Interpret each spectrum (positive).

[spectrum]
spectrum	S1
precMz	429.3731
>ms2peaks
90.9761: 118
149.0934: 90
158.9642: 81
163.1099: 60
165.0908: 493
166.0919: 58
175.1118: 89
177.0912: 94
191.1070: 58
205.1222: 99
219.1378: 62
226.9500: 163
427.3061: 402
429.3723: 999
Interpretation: The ion is C29H49O2+. Observed at 544 s.

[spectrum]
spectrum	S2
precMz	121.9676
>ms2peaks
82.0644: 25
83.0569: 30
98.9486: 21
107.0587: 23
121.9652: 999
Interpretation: Reads as inorganic or metal-containing ion. A better scan would help confirm this. Estimated probability 0.74. Observed at 558 s.

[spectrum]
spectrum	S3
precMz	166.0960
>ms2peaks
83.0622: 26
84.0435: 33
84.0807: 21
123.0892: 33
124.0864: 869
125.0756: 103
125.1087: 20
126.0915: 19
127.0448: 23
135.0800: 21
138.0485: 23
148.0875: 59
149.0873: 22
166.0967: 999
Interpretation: Neutral losses: C2H2O to 124.0864. Fragments with one fitting formula: 124.0864 C6H10N3+. No formula scored well. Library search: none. Observed at 567 s.

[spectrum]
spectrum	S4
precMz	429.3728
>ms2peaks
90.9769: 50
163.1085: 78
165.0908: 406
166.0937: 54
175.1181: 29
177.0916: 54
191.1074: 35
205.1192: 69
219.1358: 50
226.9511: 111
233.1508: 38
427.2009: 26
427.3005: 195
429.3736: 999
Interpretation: The ion is C29H49O2+. A better scan would help confirm this. Observed at 546 s.

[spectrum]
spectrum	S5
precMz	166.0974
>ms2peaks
82.0638: 20
84.0438: 42 <C4H6NO+ (loss of C4H6N2)>
107.0584: 36
124.0871: 999 <C6H10N3+ (loss of C2H2O)>
125.0806: 93
138.0721: 22
148.0836: 22
149.0731: 52
166.0983: 755 <C8H12N3O+ (precursor)>
Interpretation: Likely formula C8H11N3O ([M+H]+, ion C8H12N3O+). A better scan would help confirm this. Estimated probability 0.92. Observed at 536 s.

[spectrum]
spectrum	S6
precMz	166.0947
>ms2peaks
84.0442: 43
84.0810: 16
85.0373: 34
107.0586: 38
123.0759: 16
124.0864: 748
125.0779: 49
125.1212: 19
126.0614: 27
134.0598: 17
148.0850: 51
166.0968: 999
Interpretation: Fragments with one fitting formula: 124.0864 C6H10N3+, 84.0442 C4H6NO+. Ranked ion formulas (unconfirmed): C6H13N3NaO+ (64% of fragment height). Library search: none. Observed at 554 s.

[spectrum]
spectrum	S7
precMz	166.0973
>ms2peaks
84.0443: 97 <C4H6NO+ (loss of C4H6N2)>
107.0607: 55 <C6H7N2+ (loss of C2H5NO)>
108.0266: 15
108.0630: 20
123.0529: 20
124.0874: 714 <C6H10N3+ (loss of C2H2O)>
125.0325: 19
125.0820: 119
148.0860: 125
149.0856: 75
149.1115: 31
150.0766: 19
166.0980: 999 <C8H12N3O+ (precursor)>
Interpretation: Likely formula C8H11N3O ([M+H]+, ion C8H12N3O+). Likely class: Organonitrogen compounds. A better scan would help confirm this. Estimated probability 0.93. Observed at 561 s.
Structure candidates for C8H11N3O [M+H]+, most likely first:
  0.07 N-(2,5-dimethylpyrimidin-4-yl)acetamide, CC(=O)Nc1nc(C)ncc1C (in silico)
  0.06 N-(2,6-dimethylpyrimidin-4-yl)acetamide, CC(=O)Nc1cc(C)nc(C)n1 (in silico)
  0.05 N-(4,6-dimethylpyrimidin-2-yl)acetamide, CC(=O)Nc1nc(C)cc(C)n1
  0.82 none of these

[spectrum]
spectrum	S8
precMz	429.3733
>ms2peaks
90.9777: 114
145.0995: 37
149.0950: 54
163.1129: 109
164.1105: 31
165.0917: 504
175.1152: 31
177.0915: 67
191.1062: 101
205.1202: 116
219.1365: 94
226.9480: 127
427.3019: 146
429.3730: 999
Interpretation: The ion is C29H49O2+. Observed at 545 s.

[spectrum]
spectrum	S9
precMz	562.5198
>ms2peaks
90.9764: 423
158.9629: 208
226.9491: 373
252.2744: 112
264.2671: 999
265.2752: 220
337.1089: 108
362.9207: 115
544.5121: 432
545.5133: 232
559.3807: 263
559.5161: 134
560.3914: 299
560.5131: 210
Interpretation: Ion formula probably C36H68NO3+. Observed at 561 s.

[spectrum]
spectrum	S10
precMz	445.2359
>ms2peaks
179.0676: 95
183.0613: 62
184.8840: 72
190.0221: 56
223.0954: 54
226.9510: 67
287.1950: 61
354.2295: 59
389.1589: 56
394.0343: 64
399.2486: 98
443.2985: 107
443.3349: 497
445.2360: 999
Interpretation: No formula scored well. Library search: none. Observed at 557 s.

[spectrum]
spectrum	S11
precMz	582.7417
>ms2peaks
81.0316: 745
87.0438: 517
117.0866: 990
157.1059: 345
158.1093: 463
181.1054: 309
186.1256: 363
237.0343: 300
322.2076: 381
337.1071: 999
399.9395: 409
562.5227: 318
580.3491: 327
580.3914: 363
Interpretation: Fragments with one fitting formula: 87.0438 C4H7O2+. No formula scored well. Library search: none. Observed at 530 s.

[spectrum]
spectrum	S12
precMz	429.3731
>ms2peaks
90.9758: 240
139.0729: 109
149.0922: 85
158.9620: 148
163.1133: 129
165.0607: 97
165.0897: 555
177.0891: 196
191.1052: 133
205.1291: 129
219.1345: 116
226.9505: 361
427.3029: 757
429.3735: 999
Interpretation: The ion is C29H49O2+. A better scan would help confirm this. Observed at 543 s.

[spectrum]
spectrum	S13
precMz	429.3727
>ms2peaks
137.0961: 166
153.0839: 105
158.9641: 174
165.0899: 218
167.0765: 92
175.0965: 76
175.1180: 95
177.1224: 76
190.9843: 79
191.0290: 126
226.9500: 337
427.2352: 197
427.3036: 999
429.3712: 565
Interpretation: The ion is C29H49O2+. A better scan would help confirm this. Some main peaks are unassigned, so the spectrum may be mixed. Observed at 537 s.

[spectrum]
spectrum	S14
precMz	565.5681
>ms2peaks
157.1069: 65
226.9489: 102
281.2987: 114
282.2794: 829 <C18H36NO+>
283.2822: 143
299.3023: 127
300.3065: 56
309.3271: 198 <C20H41N2+>
310.3092: 816 <C20H40NO+>
311.3114: 215
327.3357: 83 <C20H43N2O+>
337.1102: 56
563.3563: 83
565.5658: 999 <C36H73N2O2+ (precursor)>
Interpretation: [M+H]+ of C36H72N2O2; probably N-[2-(hexadecanoylamino)ethyl]octadecanamide, CCCCCCCCCCCCCCCCCC(=O)NCCNC(=O)CCCCCCCCCCCCCCC or a near isomer. A better scan would help confirm this. Estimated probability 0.74. Observed at 527 s.
Structure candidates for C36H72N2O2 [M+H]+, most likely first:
  0.74 N-[2-(hexadecanoylamino)ethyl]octadecanamide, CCCCCCCCCCCCCCCCCC(=O)NCCNC(=O)CCCCCCCCCCCCCCC
  0.26 none of these

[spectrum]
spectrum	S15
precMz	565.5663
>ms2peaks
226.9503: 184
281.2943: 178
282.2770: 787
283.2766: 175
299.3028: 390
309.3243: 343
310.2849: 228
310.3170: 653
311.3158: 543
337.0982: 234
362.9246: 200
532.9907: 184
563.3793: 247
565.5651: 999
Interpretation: Ion formula probably C36H73N2O2+. Observed at 526 s.

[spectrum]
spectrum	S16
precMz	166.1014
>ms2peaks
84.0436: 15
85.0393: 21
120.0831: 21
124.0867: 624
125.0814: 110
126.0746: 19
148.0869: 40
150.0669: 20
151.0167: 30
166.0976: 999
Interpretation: No formula scored well. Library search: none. Observed at 538 s.

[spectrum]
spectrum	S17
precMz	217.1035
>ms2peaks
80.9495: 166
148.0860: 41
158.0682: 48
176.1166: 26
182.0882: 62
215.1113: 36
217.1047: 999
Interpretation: Reads as inorganic or metal-containing ion. A better scan would help confirm this. Estimated probability 0.75. Observed at 526 s.

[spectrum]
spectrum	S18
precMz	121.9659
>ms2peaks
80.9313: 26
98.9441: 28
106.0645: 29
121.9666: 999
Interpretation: Reads as inorganic or metal-containing ion. A better scan would help confirm this. Estimated probability 0.76. Observed at 562 s.

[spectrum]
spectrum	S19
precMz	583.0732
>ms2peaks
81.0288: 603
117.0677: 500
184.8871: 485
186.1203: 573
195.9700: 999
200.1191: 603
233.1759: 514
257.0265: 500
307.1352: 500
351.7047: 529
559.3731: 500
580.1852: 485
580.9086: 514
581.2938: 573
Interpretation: Reads as inorganic or metal-containing ion. A better scan would help confirm this. Estimated probability 0.78. Observed at 527 s.

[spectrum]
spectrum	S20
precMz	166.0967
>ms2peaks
83.0591: 30
84.0451: 24
121.0761: 19
123.0866: 19
124.0867: 870 <C6H10N3+ (loss of C2H2O)>
125.0789: 150
126.0853: 27
148.0863: 76 <C8H10N3+ (loss of H2O)>
149.0851: 41
150.0621: 20
151.0191: 20
166.0983: 999 <C8H12N3O+ (precursor)>
Interpretation: Likely formula C8H11N3O ([M+H]+, ion C8H12N3O+). A better scan would help confirm this. Estimated probability 0.90. Observed at 566 s.
Structure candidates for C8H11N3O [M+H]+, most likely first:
  0.06 N-(2,5-dimethylpyrimidin-4-yl)acetamide, CC(=O)Nc1nc(C)ncc1C (in silico)
  0.05 N-(2,6-dimethylpyrimidin-4-yl)acetamide, CC(=O)Nc1cc(C)nc(C)n1 (in silico)
  0.05 N-(4,6-dimethylpyrimidin-2-yl)acetamide, CC(=O)Nc1nc(C)cc(C)n1
  0.84 none of these

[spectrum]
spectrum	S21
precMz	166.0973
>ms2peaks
83.0592: 58
84.0448: 19
85.0457: 19
107.0636: 26
122.0886: 18
124.0867: 879 <C6H10N3+ (loss of C2H2O)>
125.0817: 158
148.0877: 46 <C8H10N3+ (loss of H2O)>
149.0840: 25
166.0976: 999 <C8H12N3O+ (precursor)>
Interpretation: Likely formula C8H11N3O ([M+H]+, ion C8H12N3O+). A better scan would help confirm this. Estimated probability 0.93. Observed at 544 s.

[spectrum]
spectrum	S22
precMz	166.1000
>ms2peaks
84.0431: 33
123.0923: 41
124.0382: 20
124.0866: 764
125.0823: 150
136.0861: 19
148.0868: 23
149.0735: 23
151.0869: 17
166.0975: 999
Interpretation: Fragments with one fitting formula: 123.0923 C7H11N2+. No formula scored well. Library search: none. Observed at 558 s.

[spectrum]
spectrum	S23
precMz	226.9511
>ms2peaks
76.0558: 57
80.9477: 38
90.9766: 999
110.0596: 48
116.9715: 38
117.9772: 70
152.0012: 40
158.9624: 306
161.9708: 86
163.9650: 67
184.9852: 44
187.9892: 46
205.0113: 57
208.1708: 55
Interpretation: Reads as inorganic or metal-containing ion. Estimated probability 0.80. Observed at 543 s.

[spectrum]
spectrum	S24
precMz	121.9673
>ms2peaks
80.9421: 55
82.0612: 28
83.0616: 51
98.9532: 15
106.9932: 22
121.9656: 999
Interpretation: Reads as inorganic or metal-containing ion. A better scan would help confirm this. Estimated probability 0.74. Observed at 560 s.

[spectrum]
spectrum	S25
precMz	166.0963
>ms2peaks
84.0443: 85 <C4H6NO+ (loss of C4H6N2)>
107.0599: 27
109.0824: 23
124.0870: 999 <C6H10N3+ (loss of C2H2O)>
125.0791: 137
148.0847: 68
148.1252: 27
166.0974: 923 <C8H12N3O+ (precursor)>
Interpretation: Likely formula C8H11N3O ([M+H]+, ion C8H12N3O+). A better scan would help confirm this. Estimated probability 0.75. Observed at 565 s.
Structure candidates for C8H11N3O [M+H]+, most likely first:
  0.06 N-(2,5-dimethylpyrimidin-4-yl)acetamide, CC(=O)Nc1nc(C)ncc1C (in silico)
  0.04 N-(2,6-dimethylpyrimidin-4-yl)acetamide, CC(=O)Nc1cc(C)nc(C)n1 (in silico)
  0.04 N-(4,6-dimethylpyrimidin-2-yl)acetamide, CC(=O)Nc1nc(C)cc(C)n1
  0.86 none of these

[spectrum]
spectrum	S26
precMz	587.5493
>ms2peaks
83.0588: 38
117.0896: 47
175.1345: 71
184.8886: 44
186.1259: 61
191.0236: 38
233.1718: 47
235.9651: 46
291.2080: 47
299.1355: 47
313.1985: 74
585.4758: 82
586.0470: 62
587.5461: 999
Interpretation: Ion formula probably C36H72N2NaO2+. This ion alone may not settle the call. Observed at 526 s.

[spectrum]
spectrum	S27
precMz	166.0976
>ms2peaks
83.0263: 22
83.0611: 34
107.0622: 44
108.0442: 22
122.0735: 30
124.0865: 999 <C6H10N3+ (loss of C2H2O)>
125.0868: 103
126.0739: 49
148.0868: 86 <C8H10N3+ (loss of H2O)>
149.0704: 28
166.0974: 752 <C8H12N3O+ (precursor)>
Interpretation: Likely formula C8H11N3O ([M+H]+, ion C8H12N3O+). Estimated probability 0.86. Observed at 543 s.
Structure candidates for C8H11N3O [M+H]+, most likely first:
  0.09 N-(2,5-dimethylpyrimidin-4-yl)acetamide, CC(=O)Nc1nc(C)ncc1C (in silico)
  0.04 CC(=O)Nc1cnc(C)nc1C (in silico)
  0.04 CC(=O)Nc1nc(C)cnc1C (in silico)
  0.83 none of these

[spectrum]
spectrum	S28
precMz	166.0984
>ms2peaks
81.0700: 21
83.0598: 54 <C4H7N2+ (loss of C4H5NO)>
84.0217: 19
84.0435: 32
97.0776: 21
107.0590: 59
123.1035: 24
124.0860: 825 <C6H10N3+ (loss of C2H2O)>
125.0793: 160
126.0476: 22
148.0882: 64
149.0753: 28
166.0982: 999 <C8H12N3O+ (precursor)>
Interpretation: Ion formula probably C8H12N3O+. A better scan would help confirm this. Estimated probability 0.71. Observed at 556 s.

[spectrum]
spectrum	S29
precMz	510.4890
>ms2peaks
99.0783: 108
129.1069: 67
236.2360: 485
237.2446: 81
252.2657: 67
254.2506: 117
264.2681: 344 <C18H34N+>
264.3090: 83
295.8885: 92
383.2257: 79
474.4686: 154 <C32H60NO+ (loss of 2 H2O)>
492.4196: 71
492.4754: 999 <C32H62NO2+ (loss of H2O)>
493.4743: 235
Interpretation: Likely formula C32H63NO3 ([M+H]+, ion C32H64NO3+). Estimated probability 0.86. Observed at 551 s.

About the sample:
Organism or sample type: Homo sapiens
Acquired on: impact
Sample: extract: ethanol-water (9:1); method: C18 reverse phase, ESI positive, Maxis Impact HD; material: feces; time: day 18; clinical group: healthy
Study: Malawi Legume Study
MassIVE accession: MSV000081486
